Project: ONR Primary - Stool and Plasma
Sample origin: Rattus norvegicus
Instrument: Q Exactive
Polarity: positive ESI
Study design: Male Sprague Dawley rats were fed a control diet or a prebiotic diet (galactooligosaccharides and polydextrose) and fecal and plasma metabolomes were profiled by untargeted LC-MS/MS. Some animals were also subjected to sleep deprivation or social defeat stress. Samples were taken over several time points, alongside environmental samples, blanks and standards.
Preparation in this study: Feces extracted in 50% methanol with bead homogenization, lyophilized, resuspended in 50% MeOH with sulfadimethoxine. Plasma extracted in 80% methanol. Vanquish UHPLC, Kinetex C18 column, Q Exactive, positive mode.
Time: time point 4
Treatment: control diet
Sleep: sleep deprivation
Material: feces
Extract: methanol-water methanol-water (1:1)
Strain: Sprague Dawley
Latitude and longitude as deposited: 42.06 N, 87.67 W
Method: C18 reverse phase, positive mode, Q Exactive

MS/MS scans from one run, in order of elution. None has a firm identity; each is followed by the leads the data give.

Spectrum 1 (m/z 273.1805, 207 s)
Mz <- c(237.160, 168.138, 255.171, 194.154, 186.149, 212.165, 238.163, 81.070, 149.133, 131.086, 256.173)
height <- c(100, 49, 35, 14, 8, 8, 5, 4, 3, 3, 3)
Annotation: Ion C13H25N2O4+, likely [M+H]+ of C13H24N2O4; structure open. Class: Fatty Acyls. A better scan would help confirm this.
Peaks: 255.171 C13H23N2O3+ | 237.160 C13H21N2O2+ | 212.165 C12H22NO2+ | 194.154 C12H20NO+ | 186.149 C10H20NO2+ | 168.138 C10H18NO+

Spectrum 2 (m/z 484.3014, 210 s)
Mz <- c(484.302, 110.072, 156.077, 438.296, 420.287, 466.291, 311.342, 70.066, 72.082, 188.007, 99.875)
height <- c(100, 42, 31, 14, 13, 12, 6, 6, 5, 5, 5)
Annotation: Ion C24H42N3O7+, likely [M+H]+ of C24H41N3O7; structure open. Class: Carboxylic acids and derivatives. A better scan would help confirm this.
Peaks: 484.302 precursor | 466.291 C24H40N3O6+ | 438.296 C23H40N3O5+ | 420.287 C23H38N3O4+ | 188.007 C5H4N2O6+• | 156.077 C6H10N3O2+ | 110.072 C5H8N3+ | 72.082 C4H10N+ | 70.066 C4H8N+

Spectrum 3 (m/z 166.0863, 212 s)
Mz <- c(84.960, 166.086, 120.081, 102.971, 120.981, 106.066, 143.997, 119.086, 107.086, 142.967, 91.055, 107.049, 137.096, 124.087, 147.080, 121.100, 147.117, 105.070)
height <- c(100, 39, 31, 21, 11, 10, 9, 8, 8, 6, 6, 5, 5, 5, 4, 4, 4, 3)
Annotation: Ion formula C9H12NO2+; adduct and structure open. Some main peaks are unassigned, so the spectrum may be mixed.

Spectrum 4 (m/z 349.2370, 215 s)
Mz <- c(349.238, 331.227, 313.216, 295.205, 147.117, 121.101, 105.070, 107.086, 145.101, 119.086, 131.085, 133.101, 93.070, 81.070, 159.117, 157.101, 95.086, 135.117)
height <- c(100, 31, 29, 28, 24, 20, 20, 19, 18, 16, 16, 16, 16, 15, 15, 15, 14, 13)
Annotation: [M+H]+ of C21H32O4; a weak lead is Alfadolone, CC12CC(=O)C3C(CCC4CC(O)CCC43C)C1CCC2C(=O)CO or something close to it.
Peaks: 349.238 precursor | 331.227 C21H31O3+ | 313.216 C21H29O2+ | 295.205 C21H27O+ | 159.117 C12H15+ | 157.101 C12H13+ | 147.117 C11H15+ | 145.101 C11H13+ | 135.117 C10H15+ | 133.101 C10H13+ | 131.085 C10H11+ | 121.101 C9H13+ | 119.086 C9H11+ | 107.086 C8H11+ | 105.070 C8H9+ | 95.086 C7H11+ | 93.070 C7H9+ | 81.070 C6H9+
Possible structures for C21H32O4 [M+H]+ (probability): Alfadolone, CC12CC(=O)C3C(CCC4CC(O)CCC43C)C1CCC2C(=O)CO 0.30 | CC(=O)C1(O)CCC2C3CCC4CC(O)CCC4(C)C3C(=O)CC21C 0.20 | CC(=O)C1CCC2C3CCC4CC(O)C(O)CC4(C)C3C(=O)CC12C 0.07 | other 0.43

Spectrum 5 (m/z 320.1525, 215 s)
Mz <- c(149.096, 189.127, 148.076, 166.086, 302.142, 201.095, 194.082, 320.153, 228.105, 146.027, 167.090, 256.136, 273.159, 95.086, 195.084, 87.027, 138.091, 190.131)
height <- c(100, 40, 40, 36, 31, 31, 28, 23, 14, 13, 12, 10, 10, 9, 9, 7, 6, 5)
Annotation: Tentative composition C14H26NO5S+.
Peaks: 320.153 precursor | 302.142 C14H24NO4S+ | 256.136 C13H22NO2S+ | 228.105 C11H18NO2S+ | 201.095 C10H17O2S+ | 189.127 C13H17O+ | 166.086 C9H12NO2+ | 149.096 C10H13O+ | 148.076 C9H10NO+ | 146.027 C5H8NO2S+ | 138.091 C8H12NO+ | 95.086 C7H11+ | 87.027 C4H7S+

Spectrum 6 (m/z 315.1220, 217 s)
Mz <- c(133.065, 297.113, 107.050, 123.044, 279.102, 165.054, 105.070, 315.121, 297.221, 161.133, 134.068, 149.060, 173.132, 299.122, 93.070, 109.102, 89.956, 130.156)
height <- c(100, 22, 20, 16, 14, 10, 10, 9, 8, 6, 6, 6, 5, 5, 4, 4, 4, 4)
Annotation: [M+H]+ of C18H18O5; a weak lead is 6-Hydroxyenterolactone, O=C1OCC(Cc2cccc(O)c2)C1Cc1cc(O)ccc1O or something close to it. Class: Furanoid lignans.
Peaks: 315.121 precursor | 297.113 C18H17O4+ | 279.102 C18H15O3+ | 165.054 C9H9O3+ | 149.060 C9H9O2+ | 133.065 C9H9O+ | 123.044 C7H7O2+ | 107.050 C7H7O+ | 105.070 C8H9+ | 93.070 C7H9+
Possible structures for C18H18O5 [M+H]+ (probability): 5-Hydroxyenterolactone, O=C1OCC(Cc2cccc(O)c2)C1Cc1cc(O)cc(O)c1 0.26 | 4'-Hydroxyenterolactone, O=C1OCC(Cc2ccc(O)c(O)c2)C1Cc1cccc(O)c1 0.10 | 4-Hydroxyenterolactone, O=C1OCC(Cc2cccc(O)c2)C1Cc1ccc(O)c(O)c1 0.08 | 6'-Hydroxyenterolactone, O=C1OCC(Cc2cc(O)ccc2O)C1Cc1cccc(O)c1 0.04 | 6-Hydroxyenterolactone, O=C1OCC(Cc2cccc(O)c2)C1Cc1cc(O)ccc1O 0.04 | other 0.48

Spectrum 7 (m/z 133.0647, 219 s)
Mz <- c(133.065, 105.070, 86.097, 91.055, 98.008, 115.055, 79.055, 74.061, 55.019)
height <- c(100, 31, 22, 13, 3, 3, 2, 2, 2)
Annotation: Precursor loses CO to 105.070, C2H2O to 91.055. By mass alone: 115.055 C9H7+, 105.070 C8H9+, 91.055 C7H7+, 79.055 C6H7+. Formula: undetermined. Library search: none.

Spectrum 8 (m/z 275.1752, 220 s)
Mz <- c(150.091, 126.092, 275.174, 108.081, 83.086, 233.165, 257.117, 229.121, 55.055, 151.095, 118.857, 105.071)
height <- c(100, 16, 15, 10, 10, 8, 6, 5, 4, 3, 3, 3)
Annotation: Ion C16H23N2O2+, likely [M+H]+ of C16H22N2O2; structure open.
Peaks: 275.174 precursor | 233.165 C14H21N2O+ | 150.091 C9H12NO+ | 126.092 C7H12NO+ | 108.081 C7H10N+ | 83.086 C6H11+ | 55.055 C4H7+

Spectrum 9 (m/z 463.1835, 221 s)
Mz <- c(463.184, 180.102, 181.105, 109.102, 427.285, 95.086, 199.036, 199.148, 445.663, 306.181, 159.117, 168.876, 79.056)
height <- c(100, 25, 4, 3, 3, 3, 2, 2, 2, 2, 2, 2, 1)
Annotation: Tentative composition C24H28N2NaO6+. A better scan would help confirm this.
Peaks: 463.184 precursor | 199.148 C15H19+ | 199.036 C10H8NaO3+ | 180.102 C10H14NO2+ | 159.117 C12H15+ | 109.102 C8H13+ | 95.086 C7H11+

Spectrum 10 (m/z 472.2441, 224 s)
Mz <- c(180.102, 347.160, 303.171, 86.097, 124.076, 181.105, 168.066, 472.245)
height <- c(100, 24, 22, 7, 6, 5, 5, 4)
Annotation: Candidate ion formulas, none certain: C25H34N3O6+ 0.56. Top candidate: [M+H]+ of C25H33N3O6. If C25H34N3O6+: assigned ions: 347.160 C18H23N2O5+, 303.171 C17H23N2O3+, 180.102 C10H14NO2+, 168.066 C8H10NO3+, 124.076 C7H10NO+, 86.097 C5H12N+. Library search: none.

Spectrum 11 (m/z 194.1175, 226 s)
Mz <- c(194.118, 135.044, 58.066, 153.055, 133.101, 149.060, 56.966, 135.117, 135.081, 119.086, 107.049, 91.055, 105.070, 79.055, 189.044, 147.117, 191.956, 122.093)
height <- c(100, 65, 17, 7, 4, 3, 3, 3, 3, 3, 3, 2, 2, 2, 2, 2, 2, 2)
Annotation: [M]+ of C11H16NO2; best candidate, uncertain: (4-carboxyphenyl)methyl-trimethylazanium, C[N+](C)(C)Cc1ccc(C(=O)O)cc1.
Peaks: 194.118 precursor | 149.060 C9H9O2+ | 135.117 C10H15+ | 135.081 C9H11O+ | 135.044 C8H7O2+ | 133.101 C10H13+ | 119.086 C9H11+ | 58.066 C3H8N+
Possible structures for C11H16NO2 [M]+ (probability): (4-carboxyphenyl)methyl-trimethylazanium, C[N+](C)(C)Cc1ccc(C(=O)O)cc1 0.54 | (3-carboxyphenyl)methyl-trimethylazanium, C[N+](C)(C)Cc1cccc(C(=O)O)c1 0.06 | other 0.40

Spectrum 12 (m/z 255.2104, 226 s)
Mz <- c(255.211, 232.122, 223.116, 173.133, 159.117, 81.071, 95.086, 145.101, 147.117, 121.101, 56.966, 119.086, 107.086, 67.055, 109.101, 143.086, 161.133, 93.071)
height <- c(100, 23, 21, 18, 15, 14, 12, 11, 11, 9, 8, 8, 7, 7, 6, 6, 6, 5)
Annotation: Tentative composition C19H27+.
Peaks: 255.211 precursor | 173.133 C13H17+ | 161.133 C12H17+ | 159.117 C12H15+ | 147.117 C11H15+ | 145.101 C11H13+ | 143.086 C11H11+ | 121.101 C9H13+ | 119.086 C9H11+ | 109.101 C8H13+ | 107.086 C8H11+ | 95.086 C7H11+ | 93.071 C7H9+ | 81.071 C6H9+ | 67.055 C5H7+

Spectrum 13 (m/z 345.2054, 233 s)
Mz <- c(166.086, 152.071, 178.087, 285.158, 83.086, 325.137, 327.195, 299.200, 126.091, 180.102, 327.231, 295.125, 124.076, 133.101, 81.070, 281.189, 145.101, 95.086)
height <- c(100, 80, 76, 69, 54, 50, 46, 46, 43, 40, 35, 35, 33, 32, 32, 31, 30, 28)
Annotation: Ion formula C21H29O4+; adduct and structure open. A better scan would help confirm this.

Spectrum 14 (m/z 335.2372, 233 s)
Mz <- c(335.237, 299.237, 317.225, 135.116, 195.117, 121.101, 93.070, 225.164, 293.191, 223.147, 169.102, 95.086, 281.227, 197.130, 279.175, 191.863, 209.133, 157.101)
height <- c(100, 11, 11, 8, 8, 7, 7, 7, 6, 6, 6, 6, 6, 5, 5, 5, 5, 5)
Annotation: Ion formula C24H31O+; adduct and structure open. A better scan would help confirm this.
Peaks: 335.237 precursor | 293.191 C21H25O+ | 281.227 C21H29+ | 279.175 C20H23O+ | 225.164 C17H21+ | 223.147 C17H19+ | 209.133 C16H17+ | 195.117 C15H15+ | 169.102 C13H13+ | 157.101 C12H13+ | 135.116 C10H15+ | 121.101 C9H13+ | 95.086 C7H11+ | 93.070 C7H9+
Possible structures for C24H34O3 [M+H-2H2O]+ (probability): 3-Oxo-5beta-chola-7,11-dien-24-oic Acid, CC(CCC(=O)O)C1CCC2C3=CCC4CC(=O)CCC4(C)C3C=CC21C 0.05 | CC12CCC(O)CC1=CC(O)C1C2CCC2(C)C(C3=CCCC3)C(=O)CC12 0.05 | other 0.90

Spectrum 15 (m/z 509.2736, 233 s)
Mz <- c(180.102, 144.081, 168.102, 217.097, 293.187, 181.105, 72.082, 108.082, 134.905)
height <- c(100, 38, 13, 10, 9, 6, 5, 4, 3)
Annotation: By mass alone: 168.102 C9H14NO2+, 144.081 C10H10N+. Formula: undetermined. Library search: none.

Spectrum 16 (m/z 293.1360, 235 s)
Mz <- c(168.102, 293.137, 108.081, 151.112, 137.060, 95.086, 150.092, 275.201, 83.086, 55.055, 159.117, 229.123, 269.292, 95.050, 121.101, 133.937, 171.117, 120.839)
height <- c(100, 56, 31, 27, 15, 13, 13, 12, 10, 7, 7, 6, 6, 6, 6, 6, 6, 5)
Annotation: Tentative composition C14H22NaO5+. A better scan would help confirm this. Some main peaks are unassigned, so the spectrum may be mixed.

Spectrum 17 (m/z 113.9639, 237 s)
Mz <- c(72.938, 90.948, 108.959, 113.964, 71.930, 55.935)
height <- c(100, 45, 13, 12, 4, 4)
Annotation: Likely iron adduct ion: FeC2H4NO+.

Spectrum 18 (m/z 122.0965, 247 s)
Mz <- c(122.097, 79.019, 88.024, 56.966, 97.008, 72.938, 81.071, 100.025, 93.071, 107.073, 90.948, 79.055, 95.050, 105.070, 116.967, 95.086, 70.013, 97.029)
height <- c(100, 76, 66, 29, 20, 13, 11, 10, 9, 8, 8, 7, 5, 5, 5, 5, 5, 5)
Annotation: Ion C8H12N+, likely [M+H]+ of C8H11N; structure open. Some main peaks are unassigned, so the spectrum may be mixed.

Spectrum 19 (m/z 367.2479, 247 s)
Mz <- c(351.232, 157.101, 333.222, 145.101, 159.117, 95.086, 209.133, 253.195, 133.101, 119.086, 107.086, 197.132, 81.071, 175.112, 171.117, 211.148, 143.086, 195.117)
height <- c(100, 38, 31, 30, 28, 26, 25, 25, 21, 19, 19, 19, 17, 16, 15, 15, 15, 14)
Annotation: Ion C21H35O5+, likely [M+H]+ of C21H34O5; structure open.
Peaks: 253.195 C19H25+ | 197.132 C15H17+ | 195.117 C15H15+ | 175.112 C12H15O+ | 171.117 C13H15+ | 159.117 C12H15+ | 157.101 C12H13+ | 145.101 C11H13+ | 143.086 C11H11+ | 133.101 C10H13+ | 119.086 C9H11+ | 107.086 C8H11+ | 95.086 C7H11+ | 81.071 C6H9+

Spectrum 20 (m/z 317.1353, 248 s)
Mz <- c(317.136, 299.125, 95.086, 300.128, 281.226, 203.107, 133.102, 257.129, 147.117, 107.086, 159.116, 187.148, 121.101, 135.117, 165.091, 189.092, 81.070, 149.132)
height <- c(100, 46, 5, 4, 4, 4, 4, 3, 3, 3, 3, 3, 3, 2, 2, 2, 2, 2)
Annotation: Ion C16H22NaO5+, likely [M+Na]+ of C16H22O5; structure open.
Peaks: 317.136 precursor | 299.125 C16H20NaO4+ | 203.107 C13H15O2+ | 189.092 C12H13O2+ | 187.148 C14H19+ | 165.091 C10H13O2+ | 159.116 C12H15+ | 149.132 C11H17+ | 147.117 C11H15+ | 135.117 C10H15+ | 133.102 C10H13+ | 121.101 C9H13+ | 107.086 C8H11+ | 95.086 C7H11+ | 81.070 C6H9+

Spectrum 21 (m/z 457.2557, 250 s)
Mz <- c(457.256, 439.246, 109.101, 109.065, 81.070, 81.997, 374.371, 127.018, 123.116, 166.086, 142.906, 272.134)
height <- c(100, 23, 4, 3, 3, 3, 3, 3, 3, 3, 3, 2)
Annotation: Tentative composition C25H38NaO6+.
Peaks: 457.256 precursor | 439.246 C25H36NaO5+ | 123.116 C9H15+ | 109.101 C8H13+ | 109.065 C7H9O+ | 81.070 C6H9+
Possible structures for C25H38O6 [M+Na]+ (probability): CC(=CC(O)C1OC(=O)C=C1C)CCC1C(C)(O)CC2OC(O)C3(C)CCCC1(C)C23 0.17 | other 0.83

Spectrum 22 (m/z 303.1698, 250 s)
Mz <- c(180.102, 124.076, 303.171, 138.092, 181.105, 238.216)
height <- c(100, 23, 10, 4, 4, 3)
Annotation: Tentative composition C17H23N2O3+.
Peaks: 303.171 precursor | 180.102 C10H14NO2+ | 124.076 C7H10NO+

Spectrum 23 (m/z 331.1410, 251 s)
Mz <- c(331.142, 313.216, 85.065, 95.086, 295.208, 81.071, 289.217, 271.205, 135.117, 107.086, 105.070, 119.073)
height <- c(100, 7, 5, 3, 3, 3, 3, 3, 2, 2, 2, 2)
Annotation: Tentative composition C16H24KN2O3+. This ion alone may not settle the call.
Peaks: 331.142 precursor | 135.117 C10H15+ | 119.073 C8H9N+• | 107.086 C8H11+ | 105.070 C8H9+ | 95.086 C7H11+ | 85.065 C5H9O+ | 81.071 C6H9+

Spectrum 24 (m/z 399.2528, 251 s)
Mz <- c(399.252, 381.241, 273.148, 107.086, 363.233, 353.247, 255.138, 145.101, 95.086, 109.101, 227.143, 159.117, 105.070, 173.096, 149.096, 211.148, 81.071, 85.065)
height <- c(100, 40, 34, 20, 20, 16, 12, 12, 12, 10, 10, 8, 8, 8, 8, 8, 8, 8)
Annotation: Ion formula C25H35O4+; adduct and structure open. Class: Prenol lipids.
Peaks: 399.252 precursor | 363.233 C25H31O2+ | 273.148 C17H21O3+ | 255.138 C17H19O2+ | 227.143 C16H19O+ | 211.148 C16H19+ | 173.096 C12H13O+ | 159.117 C12H15+ | 149.096 C10H13O+ | 145.101 C11H13+ | 109.101 C8H13+ | 107.086 C8H11+ | 105.070 C8H9+ | 95.086 C7H11+ | 85.065 C5H9O+ | 81.071 C6H9+

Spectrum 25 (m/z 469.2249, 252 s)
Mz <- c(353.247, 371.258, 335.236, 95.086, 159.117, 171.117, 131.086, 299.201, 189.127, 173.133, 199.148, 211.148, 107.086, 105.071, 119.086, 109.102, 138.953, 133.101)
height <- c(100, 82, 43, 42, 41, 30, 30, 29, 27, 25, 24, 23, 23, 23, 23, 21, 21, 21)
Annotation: By mass alone: 173.133 C13H17+, 171.117 C13H15+, 133.101 C10H13+, 131.086 C10H11+, 119.086 C9H11+, 107.086 C8H11+, 95.086 C7H11+. Formula: undetermined. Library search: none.
